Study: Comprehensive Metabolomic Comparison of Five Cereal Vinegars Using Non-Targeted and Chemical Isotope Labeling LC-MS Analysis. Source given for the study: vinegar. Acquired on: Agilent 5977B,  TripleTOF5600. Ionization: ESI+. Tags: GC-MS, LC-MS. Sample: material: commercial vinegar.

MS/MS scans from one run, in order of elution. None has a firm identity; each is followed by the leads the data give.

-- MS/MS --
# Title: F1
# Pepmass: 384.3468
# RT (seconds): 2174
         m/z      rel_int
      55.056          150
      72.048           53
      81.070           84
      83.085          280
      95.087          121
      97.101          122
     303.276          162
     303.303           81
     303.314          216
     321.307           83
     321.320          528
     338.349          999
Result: Tentative composition C23H46NO3+. A better scan would help confirm this. Some main peaks are unassigned, so the spectrum may be mixed.

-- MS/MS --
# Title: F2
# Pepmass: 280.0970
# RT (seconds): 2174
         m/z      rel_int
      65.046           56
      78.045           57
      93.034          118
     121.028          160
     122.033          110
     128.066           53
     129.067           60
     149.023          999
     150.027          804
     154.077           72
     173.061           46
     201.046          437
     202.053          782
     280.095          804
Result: Tentative composition C18H16OP+. What was isolated is the M+1 isotope of that ion.

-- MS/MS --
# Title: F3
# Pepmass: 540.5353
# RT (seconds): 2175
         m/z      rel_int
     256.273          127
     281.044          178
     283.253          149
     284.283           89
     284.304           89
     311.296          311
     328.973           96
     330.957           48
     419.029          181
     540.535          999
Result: Tentative composition C34H70NO3+. A better scan would help confirm this.

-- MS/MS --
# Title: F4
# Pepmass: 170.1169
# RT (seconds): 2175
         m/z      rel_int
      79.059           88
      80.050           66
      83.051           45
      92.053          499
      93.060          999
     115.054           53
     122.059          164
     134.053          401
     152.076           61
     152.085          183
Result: Ion formula C9H16NO2+; adduct and structure open. Some main peaks are unassigned, so the spectrum may be mixed.

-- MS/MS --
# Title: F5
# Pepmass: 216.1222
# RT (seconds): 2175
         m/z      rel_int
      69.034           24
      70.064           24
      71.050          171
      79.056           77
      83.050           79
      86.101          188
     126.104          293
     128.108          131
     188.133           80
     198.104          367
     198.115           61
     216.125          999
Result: Tentative composition C10H18NO4+.

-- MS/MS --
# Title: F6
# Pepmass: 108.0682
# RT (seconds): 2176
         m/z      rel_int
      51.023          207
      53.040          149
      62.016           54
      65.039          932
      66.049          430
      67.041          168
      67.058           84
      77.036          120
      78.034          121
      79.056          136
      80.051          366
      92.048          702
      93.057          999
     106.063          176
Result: Small ions: 80.051 C5H6N+, 78.034 C5H4N+, 65.039 C5H5+, 51.023 C4H3+.

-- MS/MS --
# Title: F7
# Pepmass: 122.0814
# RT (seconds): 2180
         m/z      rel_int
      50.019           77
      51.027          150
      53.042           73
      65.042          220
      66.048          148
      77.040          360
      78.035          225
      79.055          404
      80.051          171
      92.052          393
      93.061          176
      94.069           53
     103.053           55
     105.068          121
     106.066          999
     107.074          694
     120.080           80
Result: No annotation.

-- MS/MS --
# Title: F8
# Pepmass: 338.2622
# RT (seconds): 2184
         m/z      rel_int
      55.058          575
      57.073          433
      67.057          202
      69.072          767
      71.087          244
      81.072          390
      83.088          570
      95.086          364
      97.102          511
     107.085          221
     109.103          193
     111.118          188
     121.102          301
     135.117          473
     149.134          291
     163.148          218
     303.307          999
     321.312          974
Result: Small ions: 163.148 C12H19+, 149.134 C11H17+, 135.117 C10H15+, 121.102 C9H13+, 97.102 C7H13+, 95.086 C7H11+.

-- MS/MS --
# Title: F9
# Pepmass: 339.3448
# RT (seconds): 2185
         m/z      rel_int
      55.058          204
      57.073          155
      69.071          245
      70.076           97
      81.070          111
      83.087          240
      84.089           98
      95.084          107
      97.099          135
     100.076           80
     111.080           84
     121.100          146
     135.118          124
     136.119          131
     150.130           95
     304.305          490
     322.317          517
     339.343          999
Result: Tentative composition C22H44NO+. What was isolated is the M+1 isotope of that ion.

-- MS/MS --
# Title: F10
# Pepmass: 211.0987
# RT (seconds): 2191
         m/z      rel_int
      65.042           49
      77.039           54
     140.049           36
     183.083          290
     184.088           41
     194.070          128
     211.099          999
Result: Losses from the precursor: C6H10O4 to 65.042. Small ions: 77.039 C6H5+.

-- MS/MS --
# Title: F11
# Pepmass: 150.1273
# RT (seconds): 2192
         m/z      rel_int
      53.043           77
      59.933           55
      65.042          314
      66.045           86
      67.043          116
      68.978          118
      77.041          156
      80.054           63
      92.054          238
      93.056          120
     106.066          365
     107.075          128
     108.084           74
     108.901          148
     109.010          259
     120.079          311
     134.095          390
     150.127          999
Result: Ion formula C10H16N+; adduct and structure open.

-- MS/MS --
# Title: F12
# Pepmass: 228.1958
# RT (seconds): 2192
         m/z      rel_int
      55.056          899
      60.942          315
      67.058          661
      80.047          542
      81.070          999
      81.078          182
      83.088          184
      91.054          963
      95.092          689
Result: Ion formula C13H26NO2+; adduct and structure open.

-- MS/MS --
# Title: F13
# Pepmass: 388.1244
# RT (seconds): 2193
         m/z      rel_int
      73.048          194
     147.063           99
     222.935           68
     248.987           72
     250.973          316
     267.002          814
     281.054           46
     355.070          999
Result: Likely siloxane background ion.

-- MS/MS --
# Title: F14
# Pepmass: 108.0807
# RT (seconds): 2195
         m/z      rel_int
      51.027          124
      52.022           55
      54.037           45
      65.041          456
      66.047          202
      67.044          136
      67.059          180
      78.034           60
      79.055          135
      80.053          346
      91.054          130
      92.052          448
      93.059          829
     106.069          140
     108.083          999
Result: Losses from the precursor: NH3 to 91.054. Small ions: 91.054 C7H7+, 79.055 C6H7+, 78.034 C5H4N+. Possible markers: 91.054 (benzyl or tropylium).

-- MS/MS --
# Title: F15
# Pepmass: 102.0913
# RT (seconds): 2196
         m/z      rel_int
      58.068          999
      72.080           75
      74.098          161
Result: Tentative composition C5H12NO+. The call may need more than this one scan. Some main peaks are unassigned, so the spectrum may be mixed.

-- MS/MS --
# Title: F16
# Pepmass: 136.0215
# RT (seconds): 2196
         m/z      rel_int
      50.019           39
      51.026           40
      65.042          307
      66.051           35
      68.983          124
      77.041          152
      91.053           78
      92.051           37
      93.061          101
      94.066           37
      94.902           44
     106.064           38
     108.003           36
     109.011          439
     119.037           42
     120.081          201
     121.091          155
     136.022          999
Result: Ion formula C7H6NS+; adduct and structure open.

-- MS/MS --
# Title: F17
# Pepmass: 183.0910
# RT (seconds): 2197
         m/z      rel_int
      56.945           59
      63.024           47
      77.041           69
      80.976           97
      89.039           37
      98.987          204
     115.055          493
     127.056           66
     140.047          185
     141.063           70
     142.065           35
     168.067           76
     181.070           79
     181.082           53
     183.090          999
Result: Small ions: 142.065 C10H8N+, 115.055 C9H7+, 89.039 C7H5+, 63.024 C5H3+.

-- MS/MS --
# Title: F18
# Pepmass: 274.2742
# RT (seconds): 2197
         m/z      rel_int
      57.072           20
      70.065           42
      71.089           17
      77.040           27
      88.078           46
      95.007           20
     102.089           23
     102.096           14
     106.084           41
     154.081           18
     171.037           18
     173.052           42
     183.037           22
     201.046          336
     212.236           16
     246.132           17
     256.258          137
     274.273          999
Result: Tentative composition C16H36NO2+. The call may need more than this one scan.

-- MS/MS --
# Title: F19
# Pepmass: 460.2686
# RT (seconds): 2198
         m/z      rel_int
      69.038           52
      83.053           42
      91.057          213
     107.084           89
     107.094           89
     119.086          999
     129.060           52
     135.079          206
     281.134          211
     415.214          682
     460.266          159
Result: Losses from the precursor: C2H7N to 415.214. Small ions: 119.086 C9H11+. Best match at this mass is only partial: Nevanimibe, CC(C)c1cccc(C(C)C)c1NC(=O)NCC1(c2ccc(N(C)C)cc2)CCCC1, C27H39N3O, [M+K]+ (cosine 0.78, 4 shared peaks).

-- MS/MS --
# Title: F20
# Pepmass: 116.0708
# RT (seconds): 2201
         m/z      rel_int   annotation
      57.935          216
      57.940          180
      58.068           48
      68.049          104 C4H6N+ loss of CH4O2
      70.065          999 C4H8N+ loss of CH2O2
      74.934           55
      74.940          123
Result: [M+H]+ of C5H9NO2; probably Proline, O=C(O)C1CCCN1 or a near isomer. Class: Carboxylic acids and derivatives.
Candidates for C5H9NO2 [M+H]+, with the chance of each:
  Proline, O=C(O)C1CCCN1 0.43
  none of these 0.57

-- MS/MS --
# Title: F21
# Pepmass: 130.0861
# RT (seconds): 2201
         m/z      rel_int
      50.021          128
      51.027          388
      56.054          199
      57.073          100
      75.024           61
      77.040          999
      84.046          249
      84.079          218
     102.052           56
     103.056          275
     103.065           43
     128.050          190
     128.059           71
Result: Ion formula C6H12NO2+; adduct and structure open.

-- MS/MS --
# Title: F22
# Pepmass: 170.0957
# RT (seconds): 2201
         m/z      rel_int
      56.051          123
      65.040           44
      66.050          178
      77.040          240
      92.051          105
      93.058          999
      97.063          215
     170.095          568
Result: Candidate ion formulas, none certain: C12H12N+ (score 0.91, explains 56%). If right, neutral C12H11N, [M+H]+. If C12H12N+: assigned ions: 92.051 C6H6N+, 77.040 C6H5+.

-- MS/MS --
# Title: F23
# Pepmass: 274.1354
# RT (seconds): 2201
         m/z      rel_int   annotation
      70.068          105
      77.040           92
      88.075          117
     102.092           56
     153.075           52
     173.049          137
     201.046          999 C12H10OP+ loss of C4H11N
     230.249          164
     256.262          332
     274.137          138 C16H21NOP+ (precursor)
Result: Tentative composition C16H21NOP+.

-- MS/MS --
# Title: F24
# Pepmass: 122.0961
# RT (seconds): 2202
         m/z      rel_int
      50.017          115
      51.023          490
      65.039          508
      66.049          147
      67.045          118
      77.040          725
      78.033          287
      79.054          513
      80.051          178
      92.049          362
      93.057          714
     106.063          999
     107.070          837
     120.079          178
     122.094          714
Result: Small ions: 79.054 C6H7+, 65.039 C5H5+, 51.023 C4H3+.

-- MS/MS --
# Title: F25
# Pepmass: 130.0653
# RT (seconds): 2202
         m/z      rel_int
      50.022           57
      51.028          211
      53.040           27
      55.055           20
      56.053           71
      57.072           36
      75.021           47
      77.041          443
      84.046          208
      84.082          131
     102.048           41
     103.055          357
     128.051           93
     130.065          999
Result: Tentative composition C9H8N+. The call may need more than this one scan.
